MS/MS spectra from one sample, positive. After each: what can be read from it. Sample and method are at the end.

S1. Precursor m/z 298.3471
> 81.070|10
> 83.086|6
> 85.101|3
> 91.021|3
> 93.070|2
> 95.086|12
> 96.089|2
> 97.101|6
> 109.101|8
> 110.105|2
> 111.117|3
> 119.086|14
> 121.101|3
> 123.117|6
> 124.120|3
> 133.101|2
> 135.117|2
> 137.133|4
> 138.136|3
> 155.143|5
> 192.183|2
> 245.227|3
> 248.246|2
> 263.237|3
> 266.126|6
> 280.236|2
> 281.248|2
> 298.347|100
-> Tentative composition C20H44N+. Retention 10.6 min.

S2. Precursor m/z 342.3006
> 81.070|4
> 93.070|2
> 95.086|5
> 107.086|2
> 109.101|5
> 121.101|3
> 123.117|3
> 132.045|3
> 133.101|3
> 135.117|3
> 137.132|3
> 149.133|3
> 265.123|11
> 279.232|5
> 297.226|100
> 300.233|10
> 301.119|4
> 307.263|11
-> Ion formula C20H40NO3+; adduct and structure open. A better scan would help confirm this. Some main peaks are unassigned, so the spectrum may be mixed. Retention 10.6 min.

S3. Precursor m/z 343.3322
> 81.070|25 (C6H9+)
> 83.086|16 (C6H11+)
> 85.101|6 (C6H13+)
> 93.070|6 (C7H9+)
> 95.086|32 (C7H11+)
> 97.101|16 (C7H13+)
> 105.034|31
> 107.086|7 (C8H11+)
> 109.101|21 (C8H13+)
> 111.117|9 (C8H15+)
> 121.101|8 (C9H13+)
> 123.117|13 (C9H15+)
> 133.101|9 (C10H13+)
> 135.117|6 (C10H15+)
> 137.133|8 (C10H17+)
> 147.117|7 (C11H15+)
> 149.133|8 (C11H17+)
> 155.143|18 (C10H19O+)
> 161.133|6 (C12H17+)
> 163.076|35
> 245.227|25
> 263.237|27
> 280.264|9 (C18H34NO+)
> 281.248|17
> 298.228|25
> 298.274|100 (C18H36NO2+)
> 299.258|40
> 325.256|7
-> Tentative composition C20H43N2O2+. The call may need more than this one scan. Retention 10.6 min.

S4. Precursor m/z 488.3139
> 83.049|5 (C5H7O+)
> 88.076|4
> 89.060|4
> 101.060|3
> 105.070|2
> 121.065|3
> 133.086|2
> 175.016|21 (C8H8KO2+)
> 201.112|2
> 231.078|5 (C12H16KO2+)
> 275.068|9 (C13H16KO4+)
> 331.131|100 (C17H24KO4+)
> 359.207|3
> 387.193|93 (C21H32KO4+)
-> Tentative composition C27H47KNO4+. This ion alone may not settle the call. Retention 10.6 min.

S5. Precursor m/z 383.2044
> 75.100|4
> 79.054|3 (C6H7+)
> 81.070|6 (C6H9+)
> 93.070|5 (C7H9+)
> 95.085|7 (C7H11+)
> 101.071|3
> 105.033|3 (C7H5O+)
> 105.070|4 (C8H9+)
> 107.085|5 (C8H11+)
> 109.101|5 (C8H13+)
> 111.044|3 (C6H7O2+)
> 119.085|4 (C9H11+)
> 121.101|6 (C9H13+)
> 123.081|3 (C8H11O+)
> 123.117|4 (C9H15+)
> 133.101|5 (C10H13+)
> 135.081|4 (C9H11O+)
> 135.117|5 (C10H15+)
> 145.101|3 (C11H13+)
> 149.132|3 (C11H17+)
> 159.117|3 (C12H15+)
> 165.091|3 (C10H13O2+)
> 183.101|5 (C10H15O3+)
> 267.120|5 (C12H20NaO5+)
> 310.229|6
> 327.143|10
> 365.288|15
> 383.205|100 (precursor)
-> Tentative composition C18H32NaO7+. A better scan would help confirm this. Retention 10.6 min.

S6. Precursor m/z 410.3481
> 83.086|6 (C6H11+)
> 85.101|40 (C6H13+)
> 87.044|7 (C4H7O2+)
> 89.060|100
> 97.101|2
> 99.117|3
> 107.070|2
> 117.091|5 (C6H13O2+)
> 131.107|12 (C7H15O2+)
> 133.086|10
> 141.164|3
> 147.102|5 (C7H15O3+)
> 177.112|6
> 185.190|3
> 229.216|19
> 239.149|4
> 273.242|4
> 287.259|3
> 393.322|15 (C21H45O6+)
-> Tentatively 2-[2-[2-[2-(2-undecoxyethoxy)ethoxy]ethoxy]ethoxy]ethanol, CCCCCCCCCCCOCCOCCOCCOCCOCCO or a related isomer (C21H44O6, [M+NH4]+). Class: Organooxygen compounds. Retention 10.7 min.

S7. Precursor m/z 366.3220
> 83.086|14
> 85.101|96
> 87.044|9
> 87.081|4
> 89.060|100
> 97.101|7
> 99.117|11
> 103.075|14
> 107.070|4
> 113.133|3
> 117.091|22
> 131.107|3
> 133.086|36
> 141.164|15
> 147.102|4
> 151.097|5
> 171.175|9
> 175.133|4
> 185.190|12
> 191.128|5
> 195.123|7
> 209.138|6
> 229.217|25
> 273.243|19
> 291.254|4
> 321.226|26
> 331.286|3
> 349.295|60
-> Losses from the precursor: NH3 to 349.295. Small ions: 141.164 C10H21+, 133.086 C6H13O3+, 117.091 C6H13O2+, 103.075 C5H11O2+, 99.117 C7H15+, 97.101 C7H13+, 89.060 C4H9O2+, 87.044 C4H7O2+, 85.101 C6H13+, 83.086 C6H11+. Formula: undetermined. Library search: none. Retention 10.7 min.

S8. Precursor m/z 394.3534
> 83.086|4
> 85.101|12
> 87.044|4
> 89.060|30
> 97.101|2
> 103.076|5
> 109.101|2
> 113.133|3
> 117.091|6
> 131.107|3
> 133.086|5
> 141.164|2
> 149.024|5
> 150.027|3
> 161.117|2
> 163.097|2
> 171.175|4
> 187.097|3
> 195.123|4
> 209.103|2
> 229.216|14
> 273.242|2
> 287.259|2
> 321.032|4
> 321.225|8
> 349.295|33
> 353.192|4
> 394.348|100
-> Losses from the precursor: C2H7N to 349.295. Small ions: 171.175 C11H23O+, 161.117 C8H17O3+, 141.164 C10H21+, 133.086 C6H13O3+, 131.107 C7H15O2+, 117.091 C6H13O2+, 113.133 C8H17+, 109.101 C8H13+, 103.076 C5H11O2+, 97.101 C7H13+, 89.060 C4H9O2+, 87.044 C4H7O2+, 85.101 C6H13+, 83.086 C6H11+. Formula: undetermined. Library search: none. Retention 10.7 min.

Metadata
Source given for the study: environmental samples
Mass spectrometer: Q Exactive
Preparation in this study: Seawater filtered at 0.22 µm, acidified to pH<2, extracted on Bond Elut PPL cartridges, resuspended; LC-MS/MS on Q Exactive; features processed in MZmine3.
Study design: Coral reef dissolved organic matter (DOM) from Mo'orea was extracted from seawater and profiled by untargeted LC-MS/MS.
Method: Q Exactive LC-MS/MS, PPL extract
Material: seawater DOM (PPL extract)
Setting: coral reef, Mo'orea
Data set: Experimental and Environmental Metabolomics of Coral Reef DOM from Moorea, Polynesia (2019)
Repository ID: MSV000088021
